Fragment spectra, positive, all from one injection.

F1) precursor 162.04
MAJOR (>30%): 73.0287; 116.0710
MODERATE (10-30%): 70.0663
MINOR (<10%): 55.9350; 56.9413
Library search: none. No confident formula. By mass alone: 73.0287 C3H5O2+. Elutes at 9.0 min.

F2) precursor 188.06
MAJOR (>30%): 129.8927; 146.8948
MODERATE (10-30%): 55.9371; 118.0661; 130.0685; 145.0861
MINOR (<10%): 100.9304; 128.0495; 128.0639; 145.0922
Likely inorganic or metal-containing ion. This scan alone may not settle the call. Elutes at 9.0 min.

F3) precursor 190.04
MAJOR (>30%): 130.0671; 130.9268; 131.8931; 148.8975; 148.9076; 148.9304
Likely inorganic or metal-containing ion. Elutes at 9.0 min.

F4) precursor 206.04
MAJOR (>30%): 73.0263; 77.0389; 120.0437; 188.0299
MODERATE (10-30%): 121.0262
Likely inorganic or metal-containing ion. This scan alone may not settle the call. Elutes at 9.0 min.

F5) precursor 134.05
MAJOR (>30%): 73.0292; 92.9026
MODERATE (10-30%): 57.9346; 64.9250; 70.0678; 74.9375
Likely inorganic or metal-containing ion. This scan alone may not settle the call. The spectrum may be mixed. Elutes at 9.0 min.

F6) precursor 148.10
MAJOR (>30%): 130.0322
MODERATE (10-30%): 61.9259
Likely inorganic or metal-containing ion. This scan alone may not settle the call. Elutes at 9.0 min.

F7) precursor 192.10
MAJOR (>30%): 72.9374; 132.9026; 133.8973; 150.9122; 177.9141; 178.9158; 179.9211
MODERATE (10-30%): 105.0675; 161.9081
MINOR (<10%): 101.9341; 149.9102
Likely inorganic or metal-containing ion. This scan alone may not settle the call. Elutes at 9.0 min.

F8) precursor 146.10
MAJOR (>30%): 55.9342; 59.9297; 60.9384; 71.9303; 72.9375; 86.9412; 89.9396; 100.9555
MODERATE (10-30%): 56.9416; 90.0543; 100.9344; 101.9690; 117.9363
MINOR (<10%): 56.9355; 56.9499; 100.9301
Likely inorganic or metal-containing ion. Elutes at 9.0 min.

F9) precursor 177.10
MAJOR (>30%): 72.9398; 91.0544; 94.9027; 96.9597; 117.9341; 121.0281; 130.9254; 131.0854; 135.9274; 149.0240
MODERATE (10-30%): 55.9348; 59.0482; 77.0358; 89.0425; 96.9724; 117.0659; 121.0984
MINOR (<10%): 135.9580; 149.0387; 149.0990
Likely inorganic or metal-containing ion. This scan alone may not settle the call. Elutes at 9.0 min.

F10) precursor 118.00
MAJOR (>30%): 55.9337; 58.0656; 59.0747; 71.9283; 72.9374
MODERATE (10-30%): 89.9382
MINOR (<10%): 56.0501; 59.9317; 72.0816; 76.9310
Likely inorganic or metal-containing ion. Elutes at 9.0 min.

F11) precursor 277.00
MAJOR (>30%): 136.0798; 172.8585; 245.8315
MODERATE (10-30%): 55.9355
Likely inorganic or metal-containing ion. This scan alone may not settle the call. Elutes at 9.0 min.

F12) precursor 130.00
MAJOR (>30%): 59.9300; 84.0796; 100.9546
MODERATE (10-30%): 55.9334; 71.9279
Likely inorganic or metal-containing ion. Elutes at 9.0 min.

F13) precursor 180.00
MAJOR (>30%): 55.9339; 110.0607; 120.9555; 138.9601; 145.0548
Likely inorganic or metal-containing ion. This scan alone may not settle the call. Elutes at 9.0 min.

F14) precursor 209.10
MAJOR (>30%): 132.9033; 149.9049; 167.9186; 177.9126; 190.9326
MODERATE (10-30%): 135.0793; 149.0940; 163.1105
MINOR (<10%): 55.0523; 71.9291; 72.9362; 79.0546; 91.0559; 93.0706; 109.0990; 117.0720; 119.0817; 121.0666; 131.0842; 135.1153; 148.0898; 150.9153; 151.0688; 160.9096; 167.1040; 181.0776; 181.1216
Likely inorganic or metal-containing ion. Elutes at 9.0 min.

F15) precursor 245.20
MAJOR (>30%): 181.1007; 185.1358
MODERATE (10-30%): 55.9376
Likely inorganic or metal-containing ion. This scan alone may not settle the call. Elutes at 9.0 min.

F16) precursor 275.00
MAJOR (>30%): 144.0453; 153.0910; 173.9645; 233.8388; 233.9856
Likely inorganic or metal-containing ion. This scan alone may not settle the call. Elutes at 9.0 min.

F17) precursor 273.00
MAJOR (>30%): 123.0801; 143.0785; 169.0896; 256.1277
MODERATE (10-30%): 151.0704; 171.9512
Likely inorganic or metal-containing ion. This scan alone may not settle the call. Elutes at 9.0 min.

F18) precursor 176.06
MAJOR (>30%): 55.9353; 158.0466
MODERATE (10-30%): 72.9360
Likely inorganic or metal-containing ion. This scan alone may not settle the call. Elutes at 9.0 min.

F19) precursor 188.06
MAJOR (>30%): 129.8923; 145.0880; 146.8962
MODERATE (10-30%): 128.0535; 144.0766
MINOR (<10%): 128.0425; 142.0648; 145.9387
Likely inorganic or metal-containing ion. This scan alone may not settle the call. Elutes at 9.0 min.

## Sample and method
Organism: Mus musculus
MS platform: ABI Sciex 5600 TripleTOF
Genotype: Ahr heterozygous (Ahr+/-)
Material: serum
Treatment: none (chow diet)
Sample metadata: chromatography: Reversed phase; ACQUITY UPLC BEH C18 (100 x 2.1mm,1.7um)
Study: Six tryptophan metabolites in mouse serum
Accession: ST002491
